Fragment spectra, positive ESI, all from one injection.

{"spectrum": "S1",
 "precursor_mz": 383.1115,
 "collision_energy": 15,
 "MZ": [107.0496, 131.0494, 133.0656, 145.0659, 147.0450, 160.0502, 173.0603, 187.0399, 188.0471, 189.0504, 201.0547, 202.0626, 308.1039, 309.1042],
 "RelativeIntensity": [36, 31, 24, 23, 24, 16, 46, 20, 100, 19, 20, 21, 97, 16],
 "label": ["C7H7O+", "C9H7O+", "C9H9O+", "C10H9O+", "C9H7O2+", "", "C11H9O2+", "C11H7O3+", "C11H8O3+•", "", "C12H9O3+", "C12H10O3+•", "C19H16O4+•", ""]}
Call: Likely formula C21H18O7 ([M+H]+, ion C21H19O7+). Elutes at 583 s.

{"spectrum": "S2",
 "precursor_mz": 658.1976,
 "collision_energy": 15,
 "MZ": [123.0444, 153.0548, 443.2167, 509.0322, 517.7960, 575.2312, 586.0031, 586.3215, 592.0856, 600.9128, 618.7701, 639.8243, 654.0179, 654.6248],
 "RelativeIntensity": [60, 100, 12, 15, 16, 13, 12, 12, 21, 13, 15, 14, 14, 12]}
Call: Small ions: 123.0444 C7H7O2+. Candidate ion formulas, none certain: C36H33N3NaO6S+ (46% of fragment height). The spectrum may be mixed. Elutes at 553 s.

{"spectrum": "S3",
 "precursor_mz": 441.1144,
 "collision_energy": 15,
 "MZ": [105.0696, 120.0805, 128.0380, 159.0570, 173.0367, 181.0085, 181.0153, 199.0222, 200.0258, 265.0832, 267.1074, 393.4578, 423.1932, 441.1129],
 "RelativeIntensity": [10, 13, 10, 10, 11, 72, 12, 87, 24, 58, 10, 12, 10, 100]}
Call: Precursor loses C6H8O6 to 265.0832. Small ions: 120.0805 C8H10N+, 105.0696 C8H9+. Often a marker: 120.0805 (phenylalanine immonium); isomers are possible. Elutes at 581 s.

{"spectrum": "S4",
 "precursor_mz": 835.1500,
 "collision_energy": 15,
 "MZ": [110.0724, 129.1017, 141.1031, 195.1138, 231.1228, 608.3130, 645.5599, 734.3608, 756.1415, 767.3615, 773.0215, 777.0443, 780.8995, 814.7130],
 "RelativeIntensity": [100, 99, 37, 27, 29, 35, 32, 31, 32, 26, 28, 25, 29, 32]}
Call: Small ions: 141.1031 C7H13N2O+. The spectrum may be mixed. Elutes at 592 s.

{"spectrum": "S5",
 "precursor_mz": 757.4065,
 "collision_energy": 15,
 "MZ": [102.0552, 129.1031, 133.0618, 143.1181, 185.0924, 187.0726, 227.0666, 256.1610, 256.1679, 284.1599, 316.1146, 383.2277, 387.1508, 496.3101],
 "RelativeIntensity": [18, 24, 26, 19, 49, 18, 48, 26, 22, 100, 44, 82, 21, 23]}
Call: Small ions: 129.1031 C6H13N2O+, 102.0552 C4H8NO2+. Elutes at 574 s.

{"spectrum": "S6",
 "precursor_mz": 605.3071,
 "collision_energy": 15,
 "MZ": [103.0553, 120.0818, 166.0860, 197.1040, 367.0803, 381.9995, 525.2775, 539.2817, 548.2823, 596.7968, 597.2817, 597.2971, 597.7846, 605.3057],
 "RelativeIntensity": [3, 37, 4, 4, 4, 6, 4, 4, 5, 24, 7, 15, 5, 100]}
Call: Small ions: 120.0818 C8H10N+, 103.0553 C8H7+. Often a marker: 120.0818 (phenylalanine immonium); isomers are possible. The spectrum may be mixed. Elutes at 543 s.

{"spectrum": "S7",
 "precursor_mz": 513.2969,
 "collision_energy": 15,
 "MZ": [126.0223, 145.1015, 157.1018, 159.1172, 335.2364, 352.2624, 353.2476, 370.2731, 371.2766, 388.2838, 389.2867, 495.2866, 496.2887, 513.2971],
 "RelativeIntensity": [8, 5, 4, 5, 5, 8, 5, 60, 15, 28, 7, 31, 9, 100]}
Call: Small ions: 159.1172 C12H15+, 157.1018 C12H13+, 145.1015 C11H13+. Elutes at 591 s.

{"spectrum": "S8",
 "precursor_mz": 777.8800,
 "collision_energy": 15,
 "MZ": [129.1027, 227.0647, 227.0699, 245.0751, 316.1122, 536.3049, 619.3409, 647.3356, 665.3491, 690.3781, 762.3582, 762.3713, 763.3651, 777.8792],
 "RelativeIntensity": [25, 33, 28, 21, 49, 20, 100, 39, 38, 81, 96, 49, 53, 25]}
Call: Small ions: 129.1027 C6H13N2O+. The spectrum may be mixed. Elutes at 573 s.

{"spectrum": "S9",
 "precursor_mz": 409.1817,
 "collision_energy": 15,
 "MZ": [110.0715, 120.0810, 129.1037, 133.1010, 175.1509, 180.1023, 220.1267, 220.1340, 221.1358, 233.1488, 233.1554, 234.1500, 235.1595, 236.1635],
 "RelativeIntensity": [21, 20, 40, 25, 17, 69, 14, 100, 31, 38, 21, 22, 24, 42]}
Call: Small ions: 133.1010 C10H13+, 120.0810 C8H10N+, 110.0715 C5H8N3+. Often a marker: 120.0810 (phenylalanine immonium), 110.0715 (histidine immonium); isomers are possible. Elutes at 596 s.

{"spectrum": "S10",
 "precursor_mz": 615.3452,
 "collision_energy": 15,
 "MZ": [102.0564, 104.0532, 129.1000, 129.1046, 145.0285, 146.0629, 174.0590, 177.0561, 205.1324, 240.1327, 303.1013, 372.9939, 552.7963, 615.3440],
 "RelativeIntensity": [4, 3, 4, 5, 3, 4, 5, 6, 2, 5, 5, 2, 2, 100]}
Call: Unknown. The spectrum may be mixed. Elutes at 556 s.

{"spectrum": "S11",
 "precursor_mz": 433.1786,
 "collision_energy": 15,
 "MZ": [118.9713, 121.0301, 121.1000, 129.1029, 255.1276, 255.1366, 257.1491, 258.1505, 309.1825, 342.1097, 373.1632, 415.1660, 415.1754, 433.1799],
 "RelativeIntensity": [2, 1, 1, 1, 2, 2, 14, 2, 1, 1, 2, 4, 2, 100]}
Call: Precursor loses C6H8O6 to 257.1491. Small ions: 129.1029 C6H13N2O+. Elutes at 562 s.

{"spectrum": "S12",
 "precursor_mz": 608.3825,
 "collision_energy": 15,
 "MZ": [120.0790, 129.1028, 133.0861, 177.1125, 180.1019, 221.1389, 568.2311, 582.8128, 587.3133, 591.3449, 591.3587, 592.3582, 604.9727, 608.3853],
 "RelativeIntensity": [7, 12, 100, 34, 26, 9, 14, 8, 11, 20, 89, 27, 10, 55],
 "label": ["", "", "C6H13O3+", "C8H17O4+", "C10H14NO2+", "C10H21O5+", "", "", "", "", "C26H55O14+ (loss of NH3)", "C25H54NO14+ (loss of CH4)", "", "precursor"]}
Call: Tentative composition C26H58NO14+. Likely class: Organooxygen compounds. Elutes at 556 s.

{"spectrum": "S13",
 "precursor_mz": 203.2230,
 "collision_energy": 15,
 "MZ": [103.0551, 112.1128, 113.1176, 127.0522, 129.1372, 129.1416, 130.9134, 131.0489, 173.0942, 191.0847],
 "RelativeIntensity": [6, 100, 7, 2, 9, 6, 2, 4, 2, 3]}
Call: Tentative composition C10H27N4+. Much of the strong signal is not assigned to this ion. Elutes at 548 s.

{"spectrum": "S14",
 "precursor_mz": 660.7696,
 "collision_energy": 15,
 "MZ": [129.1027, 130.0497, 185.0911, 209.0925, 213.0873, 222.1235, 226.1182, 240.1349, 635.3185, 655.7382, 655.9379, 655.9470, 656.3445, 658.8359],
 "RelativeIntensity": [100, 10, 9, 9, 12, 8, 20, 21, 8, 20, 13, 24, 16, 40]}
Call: Small ions: 130.0497 C5H8NO3+, 129.1027 C6H13N2O+. The spectrum may be mixed. Elutes at 598 s.

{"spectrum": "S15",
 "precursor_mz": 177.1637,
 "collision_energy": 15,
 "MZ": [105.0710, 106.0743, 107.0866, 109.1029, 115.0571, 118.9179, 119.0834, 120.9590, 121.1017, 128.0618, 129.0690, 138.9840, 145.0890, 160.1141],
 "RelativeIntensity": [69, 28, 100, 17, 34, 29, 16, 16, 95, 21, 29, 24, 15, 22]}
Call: Tentative composition C13H21+. Much of the strong signal is not assigned to this ion. Elutes at 558 s.

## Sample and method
Mass spectrometer: Waters SYNAPT G2-S
